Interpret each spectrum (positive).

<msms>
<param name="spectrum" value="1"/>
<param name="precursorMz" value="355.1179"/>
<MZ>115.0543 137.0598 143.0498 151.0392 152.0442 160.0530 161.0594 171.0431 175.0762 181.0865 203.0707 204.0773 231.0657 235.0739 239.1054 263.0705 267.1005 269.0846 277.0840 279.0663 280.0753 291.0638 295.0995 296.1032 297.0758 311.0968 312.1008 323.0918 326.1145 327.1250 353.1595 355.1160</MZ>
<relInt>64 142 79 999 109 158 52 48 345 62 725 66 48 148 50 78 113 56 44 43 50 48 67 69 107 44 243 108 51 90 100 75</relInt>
<ion>"C9H7+" "C8H9O2+" "C10H7O+" "C8H7O3+" "" "C10H8O2+•" "C10H9O2+" "" "C11H11O2+" "C10H13O3+" "C12H11O3+" "" "C13H11O4+" "" "" "C17H11O3+ loss of C3H8O3" "" "" "" "C17H11O4+ loss of C3H8O2" "" "" "" "" "C17H13O5+ loss of C3H6O" "" "" "C19H15O5+ loss of CH4O" "" "" "" "precursor"</ion>
</msms>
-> Likely formula C20H18O6 ([M+H]+, ion C20H19O6+). (p = 0.86). Observed at 3.6 min.
Chance of each structure for C20H18O6 [M+H]+: Preussidone, COc1cc(C2=CC(=O)C(C)(c3ccc(O)c(OC)c3)C2=O)ccc1O 0.19; COc1cc(C2Oc3c(OC)cc(C=CC=O)cc3C2C=O)ccc1O 0.08; COc1cc(C=C(C=O)C(C=O)=Cc2ccc(O)c(OC)c2)ccc1O 0.05; COc1cc(-c2oc(-c3ccc(O)c(OC)c3)c(C=O)c2C)ccc1O (in silico) 0.03; none of these 0.65

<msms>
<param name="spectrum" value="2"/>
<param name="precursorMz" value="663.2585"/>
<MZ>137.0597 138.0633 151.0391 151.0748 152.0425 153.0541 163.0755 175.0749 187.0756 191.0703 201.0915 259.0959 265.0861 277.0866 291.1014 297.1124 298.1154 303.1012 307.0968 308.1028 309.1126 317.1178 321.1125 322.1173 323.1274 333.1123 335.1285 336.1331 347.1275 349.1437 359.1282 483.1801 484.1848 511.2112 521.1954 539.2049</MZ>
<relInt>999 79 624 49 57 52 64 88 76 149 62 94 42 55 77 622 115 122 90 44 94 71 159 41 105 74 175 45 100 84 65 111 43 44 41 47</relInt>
<ion>"C8H9O2+" "" "C8H7O3+" "C9H11O2+" "" "C8H9O3+" "C10H11O2+" "C11H11O2+" "C12H11O2+" "C11H11O3+" "C13H13O2+" "C15H15O4+" "C17H13O3+" "C18H13O3+" "C19H15O3+" "C18H17O4+" "" "C20H15O3+" "C19H15O4+" "" "C19H17O4+" "C21H17O3+" "C20H17O4+" "" "C20H19O4+" "C21H17O4+" "C21H19O4+" "" "C22H19O4+" "C22H21O4+" "C23H19O4+" "C30H27O6+" "" "C32H31O6+" "C33H29O6+" "C33H31O7+"</ion>
</msms>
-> Ion formula probably C40H39O9+. (p = 0.59). Observed at 3.6 min.

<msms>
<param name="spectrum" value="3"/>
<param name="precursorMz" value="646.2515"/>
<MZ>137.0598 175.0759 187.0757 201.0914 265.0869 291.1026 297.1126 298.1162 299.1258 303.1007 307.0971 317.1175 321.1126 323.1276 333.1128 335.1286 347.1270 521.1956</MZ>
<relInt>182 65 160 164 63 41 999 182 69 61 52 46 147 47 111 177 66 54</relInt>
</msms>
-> Unknown. Observed at 3.6 min.

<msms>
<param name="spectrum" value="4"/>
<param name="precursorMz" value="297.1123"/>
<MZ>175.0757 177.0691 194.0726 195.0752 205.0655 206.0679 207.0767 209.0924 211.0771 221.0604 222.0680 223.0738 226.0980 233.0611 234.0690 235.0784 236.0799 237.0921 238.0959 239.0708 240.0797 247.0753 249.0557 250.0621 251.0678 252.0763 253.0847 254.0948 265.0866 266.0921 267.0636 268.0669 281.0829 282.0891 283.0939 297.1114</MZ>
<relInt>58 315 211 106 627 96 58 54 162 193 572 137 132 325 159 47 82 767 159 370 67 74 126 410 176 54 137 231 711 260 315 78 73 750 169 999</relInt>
<ion>"C11H11O2+" "C14H9+" "C14H10O+•" "" "C15H9O+ loss of C3H8O3" "" "" "" "" "C15H9O2+ loss of C3H8O2" "C15H10O2+•" "" "" "" "" "" "" "C16H13O2+ loss of C2H4O2" "" "C15H11O3+ loss of C3H6O" "" "C17H11O2+ loss of CH6O2" "C16H9O3+ loss of C2H8O" "C16H10O3+•" "" "" "" "C16H14O3+•" "C17H13O3+ loss of CH4O" "" "" "" "" "C17H14O4+•" "" "precursor"</ion>
</msms>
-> Likely formula C18H16O4 ([M+H]+, ion C18H17O4+). (p = 0.78). Observed at 3.6 min.
Chance of each structure for C18H16O4 [M+H]+: 5-(4-hydroxy-3-methoxyphenyl)-3-methoxynaphthalen-2-ol, COc1cc(-c2cccc3cc(O)c(OC)cc23)ccc1O 0.37; Dehydroxymethylailanthoidol, C=Cc1cc(OC)c2oc(-c3ccc(O)c(OC)c3)cc2c1 0.11; 8-(4-hydroxy-3-methoxyphenyl)-3-methoxynaphthalen-2-ol, COc1cc(-c2cccc3cc(OC)c(O)cc23)ccc1O 0.09; COc1ccc(C=Cc2cc(OC)c3ccoc3c2)cc1O 0.05; COc1ccc(C=Cc2cc(OC)c3occc3c2)cc1O 0.05; none of these 0.33

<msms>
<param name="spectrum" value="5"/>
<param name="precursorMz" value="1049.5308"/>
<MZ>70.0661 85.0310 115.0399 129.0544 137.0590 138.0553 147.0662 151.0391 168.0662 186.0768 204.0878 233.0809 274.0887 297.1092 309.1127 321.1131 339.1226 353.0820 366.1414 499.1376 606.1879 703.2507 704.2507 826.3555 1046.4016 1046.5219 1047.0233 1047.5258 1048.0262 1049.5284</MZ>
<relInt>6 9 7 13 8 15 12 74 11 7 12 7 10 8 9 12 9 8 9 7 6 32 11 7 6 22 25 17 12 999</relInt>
<ion>"" "" "C5H7O3+" "C6H9O3+" "C8H9O2+" "" "C6H11O4+" "C8H7O3+" "" "" "" "C13H13O4+" "" "C16H18NaO4+" "C19H17O4+" "C20H17O4+" "C20H19O5+" "C23H13O4+" "C29H18+•" "" "" "" "" "" "" "" "" "" "" ""</ion>
</msms>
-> Likely formula C52H82O20 ([M+Na]+, ion C52H82NaO20+). This ion alone may not settle the call. (p = 0.89). Observed at 3.7 min.

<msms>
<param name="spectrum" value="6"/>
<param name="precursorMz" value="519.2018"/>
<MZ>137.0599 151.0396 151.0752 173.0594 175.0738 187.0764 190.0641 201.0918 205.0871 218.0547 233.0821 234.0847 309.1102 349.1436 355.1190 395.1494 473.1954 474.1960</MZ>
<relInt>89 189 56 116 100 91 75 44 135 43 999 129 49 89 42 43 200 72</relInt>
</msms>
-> Ion formula probably C30H31O8+. Observed at 3.7 min.

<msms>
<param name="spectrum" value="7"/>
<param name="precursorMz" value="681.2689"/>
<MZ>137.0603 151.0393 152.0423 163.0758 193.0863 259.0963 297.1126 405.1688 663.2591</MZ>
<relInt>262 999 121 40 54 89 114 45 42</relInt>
<ion>"C8H9O2+" "C8H7O3+" "" "C10H11O2+" "C11H13O3+" "C15H15O4+" "C18H17O4+" "C25H25O5+" "C40H39O9+ loss of H2O"</ion>
</msms>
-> Tentatively Ramonanin B, (rel)-, C=C1C(c2ccc(O)c(OC)c2)OC(c2ccc(O)c(OC)c2)C12CCC1=C(C2)C(c2ccc(O)c(OC)c2)OC1c1ccc(O)c(OC)c1 (C40H40O10, [M+H]+). (p = 0.68). Observed at 3.8 min.
Chance of each structure for C40H40O10 [M+H]+: Ramonanin B, (rel)-, C=C1C(c2ccc(O)c(OC)c2)OC(c2ccc(O)c(OC)c2)C12CCC1=C(C2)C(c2ccc(O)c(OC)c2)OC1c1ccc(O)c(OC)c1 0.68; none of these 0.32

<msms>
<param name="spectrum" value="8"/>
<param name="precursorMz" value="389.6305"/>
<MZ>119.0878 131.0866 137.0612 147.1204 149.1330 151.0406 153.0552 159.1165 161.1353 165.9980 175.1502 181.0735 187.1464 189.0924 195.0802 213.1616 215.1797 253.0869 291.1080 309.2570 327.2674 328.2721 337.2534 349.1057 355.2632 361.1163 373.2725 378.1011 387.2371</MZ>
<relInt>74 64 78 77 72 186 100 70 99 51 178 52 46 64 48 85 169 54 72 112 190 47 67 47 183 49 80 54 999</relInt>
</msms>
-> Fragments with one fitting formula: 159.1165 C12H15+, 153.0552 C8H9O3+, 149.1330 C11H17+. Observed at 3.8 min.
